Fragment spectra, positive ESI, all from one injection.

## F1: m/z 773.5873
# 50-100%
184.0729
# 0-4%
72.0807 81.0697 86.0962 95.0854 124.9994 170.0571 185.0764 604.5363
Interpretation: The ion is C43H83NO8P+. Likely class: Glycerophospholipids. What was isolated is the M+1 isotope of that ion. Confidence 0.96. Observed at 19.1 min. Energy setting: 27.5.

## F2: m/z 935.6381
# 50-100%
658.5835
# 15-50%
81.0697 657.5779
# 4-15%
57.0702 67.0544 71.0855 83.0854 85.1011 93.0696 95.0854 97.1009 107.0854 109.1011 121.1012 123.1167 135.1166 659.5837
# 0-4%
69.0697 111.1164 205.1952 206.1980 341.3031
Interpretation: The ion is C49H93NO13P+. What was isolated is the M+1 isotope of that ion. Observed at 19.1 min. Energy setting: 27.5.

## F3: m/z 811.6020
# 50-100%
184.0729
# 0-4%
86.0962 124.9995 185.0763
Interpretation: Lipid PC 38:4 (C46H84NO8P, [M+H]+); chains and positions are not fixed. What was isolated is the M+1 isotope of that ion. Confidence 0.93. Observed at 19.1 min. Energy setting: 27.5.

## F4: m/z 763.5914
# 50-100%
184.0730
# 15-50%
185.0766 186.0774
# 4-15%
387.2884 [C25H39O3+]
# 0-4%
60.0810 67.0543 81.0697 86.0963 87.0997 93.0697 95.0852 104.1068 124.9996 187.0806
Interpretation: Ion formula probably C41H84N2O8P+. Confidence 0.68. Observed at 19.1 min. Energy setting: 27.5.

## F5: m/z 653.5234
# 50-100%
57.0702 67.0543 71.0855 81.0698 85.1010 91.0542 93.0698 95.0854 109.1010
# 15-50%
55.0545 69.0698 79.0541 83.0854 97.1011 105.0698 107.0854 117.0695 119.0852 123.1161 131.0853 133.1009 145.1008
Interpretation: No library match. Tentative formulas, best first: C41H69N2O4+ (100% of fragment height). Low-mass fragments fit 145.1008 C11H13+, 133.1009 C10H13+, 131.0853 C10H11+, 123.1161 C9H15+, 119.0852 C9H11+, 117.0695 C9H9+, 109.1010 C8H13+, 107.0854 C8H11+, 105.0698 C8H9+, 97.1011 C7H13+, 95.0854 C7H11+, 93.0698 C7H9+, 91.0542 C7H7+, 85.1010 C6H13+, 83.0854 C6H11+, 81.0698 C6H9+, 79.0541 C6H7+, 71.0855 C5H11+, 69.0698 C5H9+, 67.0543 C5H7+, 57.0702 C4H9+, 55.0545 C4H7+. Commonly read as 91.0542 (benzyl or tropylium), though other structures fit. Observed at 19.1 min. Energy setting: 27.5.

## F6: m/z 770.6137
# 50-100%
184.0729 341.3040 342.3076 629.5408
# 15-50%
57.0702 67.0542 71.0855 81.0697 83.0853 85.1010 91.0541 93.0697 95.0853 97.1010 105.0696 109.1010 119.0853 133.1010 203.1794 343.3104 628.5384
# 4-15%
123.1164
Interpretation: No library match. No formula scored well. Low-mass fragments fit 133.1010 C10H13+, 123.1164 C9H15+, 119.0853 C9H11+, 109.1010 C8H13+, 105.0696 C8H9+, 97.1010 C7H13+, 95.0853 C7H11+, 93.0697 C7H9+, 91.0541 C7H7+, 85.1010 C6H13+, 83.0853 C6H11+, 81.0697 C6H9+, 71.0855 C5H11+, 67.0542 C5H7+, 57.0702 C4H9+. Commonly read as 91.0541 (benzyl or tropylium), though other structures fit. The spectrum may be mixed. Observed at 19.1 min. Energy setting: 27.5.

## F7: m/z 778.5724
# 50-100%
184.0729
# 15-50%
57.0702 [C4H9+] 69.0699 [C5H9+] 71.0856 [C5H11+] 83.0854 [C6H11+] 85.1010 [C6H13+] 95.0854 [C7H11+] 97.1010 [C7H13+] 111.1166 [C8H15+] 185.0765 186.0772 637.5552 [C43H73O3+]
# 4-15%
55.0546 [C4H7+] 57.0338 [C3H5O+] 67.0543 [C5H7+] 81.0698 [C6H9+] 93.0698 [C7H9+] 107.0854 [C8H11+] 109.1010 [C8H13+] 121.1008 [C9H13+] 125.1320 [C9H17+] 389.3044 [C25H41O3+]
Interpretation: Ion formula probably C45H81NO7P+. The call may need more than this one scan. Confidence 0.62. Observed at 19.2 min. Energy setting: 27.5.

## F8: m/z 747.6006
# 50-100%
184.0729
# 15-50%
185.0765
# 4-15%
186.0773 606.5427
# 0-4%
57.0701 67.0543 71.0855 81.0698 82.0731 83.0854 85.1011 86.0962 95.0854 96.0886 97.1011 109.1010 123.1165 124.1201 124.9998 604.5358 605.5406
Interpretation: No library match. Tentative formulas, best first: C41H84N2O7P+ (89% of fragment height). The spectrum may be mixed. Observed at 19.2 min. Energy setting: 27.5.

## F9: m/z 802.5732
# 50-100%
184.0730
# 15-50%
185.0766
# 4-15%
186.0774 385.2729 [C25H37O3+]
# 0-4%
60.0811 67.0543 79.0543 81.0697 86.0963 91.0541 93.0697 95.0853 105.0697 119.0852 124.9996 320.3304 418.3070
Interpretation: The ion is C47H81NO7P+. Likely class: Glycerophospholipids. A better scan would help confirm this. Confidence 0.94. The spectrum may be mixed. Observed at 19.2 min. Energy setting: 27.5.

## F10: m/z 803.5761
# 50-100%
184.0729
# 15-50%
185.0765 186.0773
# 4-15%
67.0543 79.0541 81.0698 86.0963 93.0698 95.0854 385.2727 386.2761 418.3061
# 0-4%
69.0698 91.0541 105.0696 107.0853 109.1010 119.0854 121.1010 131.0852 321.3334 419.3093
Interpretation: The ion is C47H81NO7P+. Likely class: Glycerophospholipids. What was isolated is the M+1 isotope of that ion. Confidence 0.94. The spectrum may be mixed. Observed at 19.2 min. Energy setting: 27.5.

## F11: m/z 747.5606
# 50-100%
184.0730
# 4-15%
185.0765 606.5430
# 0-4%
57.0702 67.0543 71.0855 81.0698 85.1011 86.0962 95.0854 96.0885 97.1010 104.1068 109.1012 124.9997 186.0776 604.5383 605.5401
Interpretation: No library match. Tentative formulas, best first: C40H80N2O8P+ (94% of fragment height). The spectrum may be mixed. Observed at 19.2 min. Energy setting: 27.5.

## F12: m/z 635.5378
# 50-100%
67.0543 [C5H7+] 69.0335 [C4H5O+] 69.0699 [C5H9+] 79.0542 [C6H7+] 81.0698 [C6H9+] 93.0698 [C7H9+] 95.0854 [C7H11+] 97.0647 [C6H9O+] 121.1009 [C9H13+] 307.2985 [C21H39O+]
# 15-50%
55.0546 [C4H7+] 57.0702 [C4H9+] 71.0856 [C5H11+] 83.0854 [C6H11+] 85.1009 [C6H13+] 91.0542 [C7H7+] 97.1011 [C7H13+] 107.0854 [C8H11+] 109.1008 [C8H13+] 117.0693 [C9H9+] 131.0854 [C10H11+] 135.1164 [C10H15+]
Interpretation: Ion formula probably C43H71O3+. Observed at 19.3 min. Energy setting: 27.5.

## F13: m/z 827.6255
# 50-100%
184.0730
# 15-50%
185.0765
# 4-15%
86.0963 [C5H12N+] 186.0773
# 0-4%
60.0810 124.9992
Interpretation: Ion formula probably C46H88N2O8P+. Confidence 0.52. Observed at 19.3 min. Energy setting: 27.5.

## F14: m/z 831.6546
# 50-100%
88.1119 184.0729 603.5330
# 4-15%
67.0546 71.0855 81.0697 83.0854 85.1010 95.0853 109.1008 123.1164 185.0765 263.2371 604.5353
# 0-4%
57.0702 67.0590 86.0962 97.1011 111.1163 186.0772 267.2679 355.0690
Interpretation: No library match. No formula scored well. Low-mass fragments fit 123.1164 C9H15+, 109.1008 C8H13+, 95.0853 C7H11+, 88.1119 C5H14N+, 85.1010 C6H13+, 83.0854 C6H11+, 81.0697 C6H9+, 67.0546 C5H7+. Observed at 19.3 min. Energy setting: 27.5.

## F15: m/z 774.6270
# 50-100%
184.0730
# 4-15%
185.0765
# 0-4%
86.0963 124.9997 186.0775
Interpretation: Probably PC O-36:2, C44H86NO7P, as [M+H]+. What was isolated is the M+2 isotope of that ion. Confidence 0.90. The spectrum may be mixed. Observed at 19.4 min. Energy setting: 27.5.

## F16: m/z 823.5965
# 50-100%
184.0730
# 4-15%
86.0963 [C5H12N+] 185.0765
# 0-4%
104.1067 124.9995 146.9814 640.5329
Interpretation: Probably PC 38:6, C46H80NO8P, as [M+NH4]+. Confidence 0.83. The spectrum may be mixed. Observed at 19.5 min. Energy setting: 27.5.

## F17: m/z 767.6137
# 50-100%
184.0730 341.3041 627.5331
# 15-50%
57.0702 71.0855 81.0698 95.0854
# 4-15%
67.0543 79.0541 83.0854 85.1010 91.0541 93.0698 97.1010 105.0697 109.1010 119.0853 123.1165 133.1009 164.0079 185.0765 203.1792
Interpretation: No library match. No formula scored well. Low-mass fragments fit 133.1009 C10H13+, 123.1165 C9H15+, 119.0853 C9H11+, 109.1010 C8H13+, 105.0697 C8H9+, 97.1010 C7H13+, 95.0854 C7H11+, 93.0698 C7H9+, 91.0541 C7H7+, 85.1010 C6H13+, 83.0854 C6H11+, 81.0698 C6H9+, 79.0541 C6H7+, 71.0855 C5H11+, 67.0543 C5H7+, 57.0702 C4H9+. Observed at 19.5 min. Energy setting: 27.5.

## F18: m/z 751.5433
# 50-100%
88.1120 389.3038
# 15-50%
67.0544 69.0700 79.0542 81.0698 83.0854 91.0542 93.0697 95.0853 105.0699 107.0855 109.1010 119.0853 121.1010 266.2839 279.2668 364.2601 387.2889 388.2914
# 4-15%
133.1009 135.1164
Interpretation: Ion formula probably C43H77NO7P+. Likely class: Glycerophospholipids. What was isolated is the M+1 isotope of that ion. Confidence 0.88. Observed at 19.5 min. Energy setting: 27.5.

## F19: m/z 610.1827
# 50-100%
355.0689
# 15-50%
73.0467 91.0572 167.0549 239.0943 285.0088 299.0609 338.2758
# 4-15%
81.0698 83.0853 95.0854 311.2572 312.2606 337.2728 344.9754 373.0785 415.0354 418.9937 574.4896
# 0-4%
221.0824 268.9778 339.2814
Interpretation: Reads as siloxane background ion. Confidence 0.95. Observed at 19.5 min. Energy setting: 27.5.

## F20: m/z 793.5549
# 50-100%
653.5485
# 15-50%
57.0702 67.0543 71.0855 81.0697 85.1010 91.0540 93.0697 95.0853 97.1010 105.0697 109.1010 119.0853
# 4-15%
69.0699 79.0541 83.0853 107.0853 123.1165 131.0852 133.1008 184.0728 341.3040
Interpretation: Ion formula probably C45H79NO8P+. Likely class: Glycerophospholipids. What was isolated is the M+1 isotope of that ion. Confidence 0.83. Observed at 19.5 min. Energy setting: 27.5.

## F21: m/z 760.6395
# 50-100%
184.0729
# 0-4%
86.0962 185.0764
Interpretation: Lipid SM 38:1;O2 (C43H87N2O6P, [M+H]+); chains and positions are not fixed. What was isolated is the M+1 isotope of that ion. Confidence 0.93. The spectrum may be mixed. Observed at 19.5 min. Energy setting: 27.5.

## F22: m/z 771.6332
# 50-100%
184.0729 630.5522
# 15-50%
81.0698 [C6H9+] 95.0853 [C7H11+]
# 4-15%
57.0702 [C4H9+] 67.0543 [C5H7+] 69.0699 [C5H9+] 70.0613 71.0855 [C5H11+] 79.0541 [C6H7+] 83.0854 [C6H11+] 85.1011 [C6H13+] 93.0698 [C7H9+] 97.1010 [C7H13+] 107.0854 [C8H11+] 109.1010 [C8H13+] 111.1164 [C8H15+] 121.1010 [C9H13+] 123.1165 [C9H15+] 163.1476 [C12H19+] 629.5504
# 0-4%
96.0885
Interpretation: The ion is C44H88N2O6P+. A better scan would help confirm this. Confidence 0.92. The spectrum may be mixed. Observed at 19.5 min. Energy setting: 27.5.

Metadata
Instrument: Thermo Q Exactive Orbitrap
Study design: Heart lipidomics of wild type and CHCHD10 S55L heterozygous knock-in mice fed a control or high fat diet from in utero until 75 days. The study tests how high fat diet alters the heart lipid profile in mutant versus wild type mice.
Run details: method: positive mode; run type: pooled QC; sample source: Heart; genotype: CHCHD10 S55L Het; treatment: Control Diet
Project: Effect of high fat diet on heart lipidome in CHCHD10 mutant mice
